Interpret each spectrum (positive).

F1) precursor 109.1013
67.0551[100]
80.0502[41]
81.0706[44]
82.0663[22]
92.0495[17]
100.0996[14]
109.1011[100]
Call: The ion is C8H13+. This scan alone may not settle the call. Confidence 0.98. Observed at 5.5 min. CE 30.
Peak assignments: m/z 109.1011 precursor; m/z 81.0706 C6H9+ (loss of C2H4); m/z 67.0551 C5H7+ (loss of C3H6)

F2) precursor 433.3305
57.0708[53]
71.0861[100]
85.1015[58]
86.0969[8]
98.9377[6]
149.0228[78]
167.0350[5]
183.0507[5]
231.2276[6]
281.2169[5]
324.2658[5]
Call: C27H45O4+; most likely C27H44O4 as [M+H]+. No structure assigned. Confidence 0.91. Observed at 5.5 min. CE 30.
Structure candidates for C27H44O4 [M+H]+, most likely first: CC(C)CCCCCCCOC(=O)c1ccccc1C(=O)OCCCCCCC(C)C, p=0.14; 2-O-decyl 1-O-nonyl benzene-1,2-dicarboxylate, CCCCCCCCCCOC(=O)c1ccccc1C(=O)OCCCCCCCCC, p=0.09; not listed, p=0.77
Peak assignments: m/z 167.0350 C8H7O4+; m/z 149.0228 C8H5O3+; m/z 85.1015 C6H13+; m/z 71.0861 C5H11+; m/z 57.0708 C4H9+

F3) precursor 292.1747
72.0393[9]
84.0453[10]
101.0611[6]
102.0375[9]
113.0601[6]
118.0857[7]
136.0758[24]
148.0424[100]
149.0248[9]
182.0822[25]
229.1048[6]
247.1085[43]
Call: Small ions: 136.0758 C8H10NO+, 113.0601 C6H9O2+. Commonly read as 136.0758 (tyrosine immonium), though other structures fit. Observed at 5.5 min. CE 30.

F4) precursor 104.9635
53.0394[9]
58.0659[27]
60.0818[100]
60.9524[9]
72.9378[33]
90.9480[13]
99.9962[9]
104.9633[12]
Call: Reads as iron adduct ion (FeCH5O2+). Confidence 0.97. Observed at 5.5 min. CE 30.

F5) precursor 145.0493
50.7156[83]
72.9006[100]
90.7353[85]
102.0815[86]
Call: The ion is C6H9O4+. This scan alone may not settle the call. Some main peaks are unassigned, so the spectrum may be mixed. Observed at 5.5 min. CE 30.

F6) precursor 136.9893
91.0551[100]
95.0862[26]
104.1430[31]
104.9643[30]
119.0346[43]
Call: Reads as iron adduct ion (FeC2H9O3+). This scan alone may not settle the call. Confidence 0.95. Observed at 5.5 min. CE 30.

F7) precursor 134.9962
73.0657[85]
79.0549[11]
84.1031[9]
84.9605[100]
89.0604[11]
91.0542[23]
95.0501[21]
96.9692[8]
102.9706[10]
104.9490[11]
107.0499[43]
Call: Unassigned. The spectrum may be mixed. Observed at 5.5 min. CE 30.

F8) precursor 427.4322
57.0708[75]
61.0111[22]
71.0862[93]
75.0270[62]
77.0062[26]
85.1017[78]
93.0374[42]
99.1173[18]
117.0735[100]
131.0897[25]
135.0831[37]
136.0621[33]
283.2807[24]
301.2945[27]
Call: Ranked ion formulas (unconfirmed): C28H59S+ (54% of fragment height). Small ions: 136.0621 C5H6N5+, 99.1173 C7H15+, 85.1017 C6H13+, 71.0862 C5H11+. Commonly read as 136.0621 (protonated adenine), though other structures fit. Observed at 5.5 min. CE 30.

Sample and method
Source: Homo sapiens
Mass spectrometer: Agilent 6545 QTOF
Extract: 80% methanol
Genotype: KDM2B knockdown (shKDM2B)
Strain: MDA-MB-231
Material: breast cancer cells
Run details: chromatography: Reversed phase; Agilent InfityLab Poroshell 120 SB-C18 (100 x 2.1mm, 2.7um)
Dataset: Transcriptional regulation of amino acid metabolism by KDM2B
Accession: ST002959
